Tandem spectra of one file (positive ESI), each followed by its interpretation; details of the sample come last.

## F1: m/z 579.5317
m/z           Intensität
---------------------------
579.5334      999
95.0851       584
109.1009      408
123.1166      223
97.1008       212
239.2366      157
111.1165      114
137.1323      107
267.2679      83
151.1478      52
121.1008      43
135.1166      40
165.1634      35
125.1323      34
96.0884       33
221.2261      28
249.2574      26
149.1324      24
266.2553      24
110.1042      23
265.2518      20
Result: Tentative composition C37H71O4+. RT = 1715 s.
Peak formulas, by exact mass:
  95.0851 C7H11+
  97.1008 C7H13+
  109.1009 C8H13+
  111.1165 C8H15+
  121.1008 C9H13+
  123.1166 C9H15+
  125.1323 C9H17+
  135.1166 C10H15+
  137.1323 C10H17+
  149.1324 C11H17+
  151.1478 C11H19+
  165.1634 C12H21+
  221.2261 C16H29+
  239.2366 C16H31O+
  249.2574 C18H33+
  267.2679 C18H35O+
  579.5334 C37H71O4+ (precursor)

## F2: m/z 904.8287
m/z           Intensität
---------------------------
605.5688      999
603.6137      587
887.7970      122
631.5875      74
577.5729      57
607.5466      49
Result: Tentative composition C57H110NO6+. This scan alone may not settle the call. RT = 1717 s

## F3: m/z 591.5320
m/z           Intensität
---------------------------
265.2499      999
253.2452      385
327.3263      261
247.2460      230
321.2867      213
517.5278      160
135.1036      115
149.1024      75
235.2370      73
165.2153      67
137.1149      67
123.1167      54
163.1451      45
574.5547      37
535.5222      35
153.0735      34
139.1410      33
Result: Tentative composition C38H71O4+. RT = 1699 s

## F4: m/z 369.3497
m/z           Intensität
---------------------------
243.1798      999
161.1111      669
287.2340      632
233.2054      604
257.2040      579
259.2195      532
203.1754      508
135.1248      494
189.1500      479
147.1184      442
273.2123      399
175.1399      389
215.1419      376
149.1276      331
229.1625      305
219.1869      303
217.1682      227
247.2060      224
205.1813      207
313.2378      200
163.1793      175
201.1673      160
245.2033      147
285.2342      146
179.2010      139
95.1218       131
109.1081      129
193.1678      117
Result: The ion is C27H45+. This scan alone may not settle the call. Much of the strong signal is not assigned to this ion. RT = 1698 s

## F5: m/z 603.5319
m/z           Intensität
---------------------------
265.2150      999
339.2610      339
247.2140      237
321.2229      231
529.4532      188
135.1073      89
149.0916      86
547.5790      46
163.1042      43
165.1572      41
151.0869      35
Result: Tentative composition C39H71O4+. This scan alone may not settle the call. (p = 0.83). RT = 1711 s.
Peak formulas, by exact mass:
  265.2150 C17H29O2+

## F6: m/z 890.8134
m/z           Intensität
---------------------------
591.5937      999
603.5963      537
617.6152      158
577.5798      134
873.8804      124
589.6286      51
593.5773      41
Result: Tentative composition C56H108NO6+. This scan alone may not settle the call. (p = 0.78). RT = 1702 s.
Peak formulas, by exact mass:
  589.6286 C41H81O+

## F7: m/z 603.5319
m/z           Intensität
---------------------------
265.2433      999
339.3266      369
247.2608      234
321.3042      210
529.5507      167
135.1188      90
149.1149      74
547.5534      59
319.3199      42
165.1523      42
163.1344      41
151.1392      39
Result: Tentative composition C39H71O4+. RT = 1699 s

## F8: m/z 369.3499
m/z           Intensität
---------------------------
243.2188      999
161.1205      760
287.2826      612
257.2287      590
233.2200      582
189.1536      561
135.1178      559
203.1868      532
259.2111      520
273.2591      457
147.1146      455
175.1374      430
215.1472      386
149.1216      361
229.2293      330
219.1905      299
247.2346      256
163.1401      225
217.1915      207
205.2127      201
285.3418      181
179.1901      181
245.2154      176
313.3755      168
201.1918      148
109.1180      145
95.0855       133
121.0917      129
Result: The ion is C27H45+. This scan alone may not settle the call. Much of the strong signal is not assigned to this ion. RT = 1717 s

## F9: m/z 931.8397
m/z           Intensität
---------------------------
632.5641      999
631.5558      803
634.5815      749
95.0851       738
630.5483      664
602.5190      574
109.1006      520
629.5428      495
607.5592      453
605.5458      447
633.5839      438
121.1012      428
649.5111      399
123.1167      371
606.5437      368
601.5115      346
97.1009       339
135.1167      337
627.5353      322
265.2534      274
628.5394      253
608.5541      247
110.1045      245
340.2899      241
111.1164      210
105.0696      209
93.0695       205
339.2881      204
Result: Tentative composition C58H111N2O6+. Another ion of the same compound would help confirm this. RT = 1697 s

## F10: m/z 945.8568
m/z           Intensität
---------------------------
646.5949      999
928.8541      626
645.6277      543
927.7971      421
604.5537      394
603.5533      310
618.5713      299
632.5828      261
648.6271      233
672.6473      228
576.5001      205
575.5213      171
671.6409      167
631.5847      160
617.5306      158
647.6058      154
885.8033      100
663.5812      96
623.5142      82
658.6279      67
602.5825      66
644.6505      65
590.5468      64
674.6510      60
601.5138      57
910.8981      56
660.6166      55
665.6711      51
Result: Tentative composition C59H113N2O6+. Another ion of the same compound would help confirm this. (p = 0.71). RT = 1722 s.
Peak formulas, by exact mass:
  575.5213 C34H71O6+
  601.5138 C34H69N2O6+
  603.5533 C36H75O6+
  604.5537 C38H72N2O3+•
  631.5847 C38H79O6+
  632.5828 C37H78NO6+
  645.6277 C42H81N2O2+
  646.5949 C38H80NO6+
  647.6058 C41H79N2O3+
  648.6271 C42H82NO3+
  665.6711 C46H85N2+
  672.6473 C41H86NO5+
  928.8541 C59H112N2O5+•

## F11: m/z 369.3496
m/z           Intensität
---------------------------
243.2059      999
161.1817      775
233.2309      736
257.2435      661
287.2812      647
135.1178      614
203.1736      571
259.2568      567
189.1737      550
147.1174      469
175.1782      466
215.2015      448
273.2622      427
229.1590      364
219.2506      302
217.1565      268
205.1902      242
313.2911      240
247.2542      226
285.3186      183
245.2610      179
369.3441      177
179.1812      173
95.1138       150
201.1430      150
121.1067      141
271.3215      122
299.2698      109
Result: Tentative composition C27H45+. This scan alone may not settle the call. Much of the strong signal is not assigned to this ion. RT = 1707 s

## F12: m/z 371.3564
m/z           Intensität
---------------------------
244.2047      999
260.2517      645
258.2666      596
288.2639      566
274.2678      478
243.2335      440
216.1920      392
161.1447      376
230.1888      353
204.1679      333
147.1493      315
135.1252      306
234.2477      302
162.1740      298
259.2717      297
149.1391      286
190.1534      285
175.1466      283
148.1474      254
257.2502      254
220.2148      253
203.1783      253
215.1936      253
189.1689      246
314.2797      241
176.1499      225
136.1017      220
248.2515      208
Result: Low-mass fragments fit 149.1391 C5H17N4O+, 147.1493 C7H19N2O+. RT = 1700 s

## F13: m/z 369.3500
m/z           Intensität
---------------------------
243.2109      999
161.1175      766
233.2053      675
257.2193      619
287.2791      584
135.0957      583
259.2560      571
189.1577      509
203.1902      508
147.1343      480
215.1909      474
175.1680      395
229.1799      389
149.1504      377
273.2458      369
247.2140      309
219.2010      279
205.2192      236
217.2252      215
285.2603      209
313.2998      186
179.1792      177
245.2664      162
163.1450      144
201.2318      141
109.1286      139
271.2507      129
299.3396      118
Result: Tentative composition C27H45+. Much of the strong signal is not assigned to this ion. RT = 1726 s

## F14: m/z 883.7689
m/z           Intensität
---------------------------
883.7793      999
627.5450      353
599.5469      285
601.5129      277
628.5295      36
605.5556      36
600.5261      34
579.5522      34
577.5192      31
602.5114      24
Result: The ion is C55H104NaO6+. This scan alone may not settle the call. RT = 1715 s

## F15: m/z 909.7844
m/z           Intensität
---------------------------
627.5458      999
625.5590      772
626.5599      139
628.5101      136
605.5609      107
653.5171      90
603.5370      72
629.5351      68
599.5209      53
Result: The ion is C57H106NaO6+. This scan alone may not settle the call. RT = 1719 s

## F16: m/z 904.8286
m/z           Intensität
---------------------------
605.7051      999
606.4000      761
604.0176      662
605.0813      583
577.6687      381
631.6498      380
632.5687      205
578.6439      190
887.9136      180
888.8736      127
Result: The ion is C57H110NO6+. This scan alone may not settle the call. Much of the strong signal is not assigned to this ion. RT = 1707 s

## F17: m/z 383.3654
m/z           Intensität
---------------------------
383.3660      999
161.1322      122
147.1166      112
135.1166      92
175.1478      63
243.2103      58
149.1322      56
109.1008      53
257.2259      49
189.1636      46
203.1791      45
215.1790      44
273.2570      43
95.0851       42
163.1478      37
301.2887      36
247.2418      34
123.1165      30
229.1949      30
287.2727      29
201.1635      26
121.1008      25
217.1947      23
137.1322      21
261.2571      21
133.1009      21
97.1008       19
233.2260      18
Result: The ion is C28H47+. (p = 1.00). RT = 1715 s.
Peak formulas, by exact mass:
  95.0851 C7H11+
  97.1008 C7H13+
  109.1008 C8H13+
  121.1008 C9H13+
  123.1165 C9H15+
  133.1009 C10H13+
  135.1166 C10H15+
  137.1322 C10H17+
  147.1166 C11H15+
  149.1322 C11H17+
  161.1322 C12H17+
  163.1478 C12H19+
  175.1478 C13H19+
  189.1636 C14H21+
  201.1635 C15H21+
  203.1791 C15H23+
  215.1790 C16H23+
  217.1947 C16H25+
  229.1949 C17H25+
  233.2260 C17H29+
  243.2103 C18H27+
  247.2418 C18H31+
  257.2259 C19H29+
  261.2571 C19H33+
  273.2570 C20H33+
  287.2727 C21H35+ (C7H12 lost)
  301.2887 C22H37+ (C6H10 lost)
  383.3660 C28H47+ (precursor)
Chance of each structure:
  Campesterol, CC(C)C(C)CCC(C)C1CCC2C3CC=C4CC(O)CCC4(C)C3CCC12C as [M+H-H2O]+, p=30%
  6alpha-hydroxycampestanol, CC(C)C(C)CCC(C)C1CCC2C3CC(O)C4CC(O)CCC4(C)C3CCC12C as [M+H-2H2O]+, p=4%
  something else, p=66%

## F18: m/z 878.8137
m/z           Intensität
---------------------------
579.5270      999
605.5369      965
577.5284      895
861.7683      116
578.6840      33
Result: Tentative composition C55H108NO6+. This scan alone may not settle the call. RT = 1717 s

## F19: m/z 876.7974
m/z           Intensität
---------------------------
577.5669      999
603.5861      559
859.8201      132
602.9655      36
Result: The ion is C55H106NO6+. This scan alone may not settle the call. RT = 1704 s

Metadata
Species: Homo sapiens
Mass spectrometer: LTQ Velos ETD
This injection: material: blood plasma; method: LC-MS/MS lipidomics positive mode; clinical group: undiagnosed disease network participant (proband or relative)
Data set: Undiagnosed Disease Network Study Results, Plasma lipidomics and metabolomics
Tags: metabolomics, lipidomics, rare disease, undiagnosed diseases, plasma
